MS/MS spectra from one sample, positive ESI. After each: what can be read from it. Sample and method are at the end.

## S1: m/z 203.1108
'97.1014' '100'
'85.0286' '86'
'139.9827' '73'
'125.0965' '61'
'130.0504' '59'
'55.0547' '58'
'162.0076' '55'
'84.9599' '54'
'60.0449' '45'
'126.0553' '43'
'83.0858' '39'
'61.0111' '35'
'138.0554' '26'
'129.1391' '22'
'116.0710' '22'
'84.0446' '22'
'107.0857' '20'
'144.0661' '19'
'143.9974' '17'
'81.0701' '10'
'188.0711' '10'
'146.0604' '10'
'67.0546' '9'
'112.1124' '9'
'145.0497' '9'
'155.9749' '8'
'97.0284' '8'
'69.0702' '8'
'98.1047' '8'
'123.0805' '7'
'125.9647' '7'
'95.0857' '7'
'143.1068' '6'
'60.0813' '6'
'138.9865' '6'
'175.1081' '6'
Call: Best ion formula, uncertain: C10H19O2S+. Another ion of the same compound would help confirm this. Some main peaks are unassigned, so the spectrum may be mixed. Retention time: 2.7 min.

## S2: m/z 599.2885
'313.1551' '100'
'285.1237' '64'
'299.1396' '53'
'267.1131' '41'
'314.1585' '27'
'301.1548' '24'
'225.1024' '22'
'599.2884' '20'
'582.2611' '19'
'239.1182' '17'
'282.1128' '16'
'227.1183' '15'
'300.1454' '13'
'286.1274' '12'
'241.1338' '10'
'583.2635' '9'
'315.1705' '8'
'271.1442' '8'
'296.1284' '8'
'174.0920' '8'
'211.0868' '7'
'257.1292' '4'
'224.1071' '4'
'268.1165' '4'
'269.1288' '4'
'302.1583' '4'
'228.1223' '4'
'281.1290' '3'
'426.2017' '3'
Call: [M+H]+ of C34H38N4O6; a weak lead is C=CC1=C(C)C(=Cc2[nH]c(Cc3[nH]c(C=C4NC(=O)C(C)=C4C=C)c(C)c3CCC(=O)O)c(CCC(=O)OC)c2C)NC1=O or something close to it. Likely class: Tetrapyrroles and derivatives. Retention time: 3.3 min.
Ranked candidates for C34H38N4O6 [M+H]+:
  6% C=CC1=C(C)C(=Cc2[nH]c(Cc3[nH]c(C=C4NC(=O)C(C)=C4C=C)c(C)c3CCC(=O)O)c(CCC(=O)OC)c2C)NC1=O
  4% C=CC1=C(C)C(=O)NC1=Cc1[nH]c(Cc2[nH]c(C=C3NC(=O)C(C)=C3C=C)c(C)c2CCC(=O)OC)c(CCC(=O)O)c1C
  90% other
Peaks:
  174.0920 = C11H12NO+
  211.0868 = C13H11N2O+
  225.1024 = C14H13N2O+
  227.1183 = C14H15N2O+
  239.1182 = C15H15N2O+
  241.1338 = C15H17N2O+
  257.1292 = C15H17N2O2+
  267.1131 = C16H15N2O2+
  271.1442 = C16H19N2O2+
  282.1128 = C17H16NO3+
  285.1237 = C16H17N2O3+
  296.1284 = C18H18NO3+
  299.1396 = C17H19N2O3+
  301.1548 = C17H21N2O3+
  313.1551 = C18H21N2O3+
  315.1705 = C18H23N2O3+
  582.2611 = C34H36N3O6+ (loss of NH3)
  599.2884 = C34H39N4O6+ (precursor)

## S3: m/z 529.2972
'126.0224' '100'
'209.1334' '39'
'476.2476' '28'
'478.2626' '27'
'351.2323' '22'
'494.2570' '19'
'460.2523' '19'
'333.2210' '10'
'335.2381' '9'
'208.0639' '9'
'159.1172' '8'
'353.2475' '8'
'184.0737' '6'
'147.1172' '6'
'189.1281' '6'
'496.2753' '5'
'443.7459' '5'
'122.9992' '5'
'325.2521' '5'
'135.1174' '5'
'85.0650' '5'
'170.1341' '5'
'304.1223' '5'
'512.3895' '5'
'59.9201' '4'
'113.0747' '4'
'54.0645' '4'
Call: By mass alone: 159.1172 C12H15+, 147.1172 C11H15+. Retention time: 3.2 min.

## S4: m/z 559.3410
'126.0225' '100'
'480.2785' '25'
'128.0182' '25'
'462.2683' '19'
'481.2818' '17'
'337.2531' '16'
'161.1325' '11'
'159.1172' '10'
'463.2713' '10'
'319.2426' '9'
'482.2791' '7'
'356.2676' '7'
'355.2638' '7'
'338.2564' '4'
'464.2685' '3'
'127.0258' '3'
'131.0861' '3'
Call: By mass alone: 161.1325 C12H17+, 159.1172 C12H15+. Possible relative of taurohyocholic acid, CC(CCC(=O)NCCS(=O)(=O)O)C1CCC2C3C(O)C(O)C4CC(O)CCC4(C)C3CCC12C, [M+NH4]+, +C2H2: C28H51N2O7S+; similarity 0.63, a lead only. Retention time: 3.2 min.

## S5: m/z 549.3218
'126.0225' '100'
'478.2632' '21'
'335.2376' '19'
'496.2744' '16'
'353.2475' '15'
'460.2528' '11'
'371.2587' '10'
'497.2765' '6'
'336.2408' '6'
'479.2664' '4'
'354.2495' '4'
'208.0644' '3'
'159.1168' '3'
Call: Candidate ion formulas, none certain: C26H49N2O8S+ 0.68. Top candidate: [M+NH4]+ of C26H45NO8S. If C26H49N2O8S+: assigned ions: 496.2744 C26H42NO6S+, 478.2632 C26H40NO5S+, 460.2528 C26H38NO4S+, 371.2587 C24H35O3+, 126.0225 C2H8NO3S+. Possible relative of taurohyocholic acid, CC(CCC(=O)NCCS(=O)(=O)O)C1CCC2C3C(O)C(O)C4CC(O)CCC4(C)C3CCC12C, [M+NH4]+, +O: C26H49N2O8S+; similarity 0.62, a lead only. Retention time: 3.0 min.

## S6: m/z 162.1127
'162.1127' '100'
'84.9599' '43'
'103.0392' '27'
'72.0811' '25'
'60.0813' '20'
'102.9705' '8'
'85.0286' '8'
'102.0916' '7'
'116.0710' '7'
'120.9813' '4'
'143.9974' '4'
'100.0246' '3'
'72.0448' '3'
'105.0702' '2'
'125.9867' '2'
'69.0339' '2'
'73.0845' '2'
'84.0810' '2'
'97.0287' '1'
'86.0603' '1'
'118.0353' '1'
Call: Ion formula C7H16NO3+; adduct and structure open. Retention time: 0.7 min.
Peaks:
  60.0813 = C3H10N+ (loss of C4H6O3)
  69.0339 = C4H5O+ (loss of C3H11NO2)
  72.0448 = C3H6NO+ (loss of C4H10O2)
  72.0811 = C4H10N+ (loss of C3H6O3)
  85.0286 = C4H5O2+ (loss of C3H11NO)
  102.0916 = C5H12NO+ (loss of C2H4O2)
  103.0392 = C4H7O3+ (loss of C3H9N)
  116.0710 = C5H10NO2+ (loss of C2H6O)
  162.1127 = C7H16NO3+ (precursor)

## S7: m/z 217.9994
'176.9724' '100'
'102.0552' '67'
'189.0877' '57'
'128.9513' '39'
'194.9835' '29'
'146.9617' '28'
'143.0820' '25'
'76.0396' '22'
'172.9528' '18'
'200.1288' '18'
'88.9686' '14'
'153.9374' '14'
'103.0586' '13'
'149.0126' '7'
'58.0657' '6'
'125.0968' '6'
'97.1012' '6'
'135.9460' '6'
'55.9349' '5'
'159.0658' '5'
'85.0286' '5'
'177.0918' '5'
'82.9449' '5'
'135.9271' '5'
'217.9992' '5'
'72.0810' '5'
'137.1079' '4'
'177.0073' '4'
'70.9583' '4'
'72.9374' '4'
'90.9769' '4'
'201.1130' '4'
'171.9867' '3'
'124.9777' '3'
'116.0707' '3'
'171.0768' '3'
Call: Likely iron adduct ion: FeC5H10N2O4+. Retention time: 2.5 min.

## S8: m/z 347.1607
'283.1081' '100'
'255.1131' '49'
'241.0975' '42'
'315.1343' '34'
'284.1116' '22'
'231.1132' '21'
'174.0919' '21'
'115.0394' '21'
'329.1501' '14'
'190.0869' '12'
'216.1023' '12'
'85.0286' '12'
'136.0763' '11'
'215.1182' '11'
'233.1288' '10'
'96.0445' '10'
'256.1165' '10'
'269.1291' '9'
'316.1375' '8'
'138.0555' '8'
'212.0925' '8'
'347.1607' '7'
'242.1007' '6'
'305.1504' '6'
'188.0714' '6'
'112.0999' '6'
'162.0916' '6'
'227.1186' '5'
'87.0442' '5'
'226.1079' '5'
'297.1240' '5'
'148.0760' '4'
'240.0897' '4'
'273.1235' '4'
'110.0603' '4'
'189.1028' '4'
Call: Likely formula C18H22N2O5 ([M+H]+, ion C18H23N2O5+). Retention time: 3.5 min.
Peaks:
  85.0286 = C4H5O2+
  87.0442 = C4H7O2+
  96.0445 = C5H6NO+
  115.0394 = C5H7O3+
  136.0763 = C8H10NO+
  138.0555 = C7H8NO2+
  148.0760 = C9H10NO+ (loss of C9H13NO4)
  162.0916 = C10H12NO+ (loss of C8H11NO4)
  174.0919 = C11H12NO+ (loss of C7H11NO4)
  188.0714 = C11H10NO2+ (loss of C7H13NO3)
  190.0869 = C11H12NO2+ (loss of C7H11NO3)
  212.0925 = C10H14NO4+ (loss of C8H9NO)
  215.1182 = C13H15N2O+ (loss of C5H8O4)
  216.1023 = C13H14NO2+ (loss of C5H9NO3)
  226.1079 = C11H16NO4+ (loss of C7H7NO)
  227.1186 = C14H15N2O+ (loss of C4H8O4)
  231.1132 = C13H15N2O2+ (loss of C5H8O3)
  233.1288 = C13H17N2O2+ (loss of C5H6O3)
  241.0975 = C14H13N2O2+ (loss of C4H10O3)
  255.1131 = C15H15N2O2+ (loss of C3H8O3)
  269.1291 = C16H17N2O2+ (loss of C2H6O3)
  273.1235 = C15H17N2O3+ (loss of C3H6O2)
  283.1081 = C16H15N2O3+ (loss of C2H8O2)
  297.1240 = C17H17N2O3+ (loss of CH6O2)
  305.1504 = C16H21N2O4+ (loss of C2H2O)
  315.1343 = C17H19N2O4+ (loss of CH4O)
  329.1501 = C18H21N2O4+ (loss of H2O)
  347.1607 = C18H23N2O5+ (precursor)

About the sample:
Organism: Mus musculus
Acquired on: Q Exactive
Preparation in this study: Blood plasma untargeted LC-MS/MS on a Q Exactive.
Material: blood plasma
Time: 10 weeks
Study: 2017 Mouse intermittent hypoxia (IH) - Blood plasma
Tags: intermittent hypoxia, Blood plasma
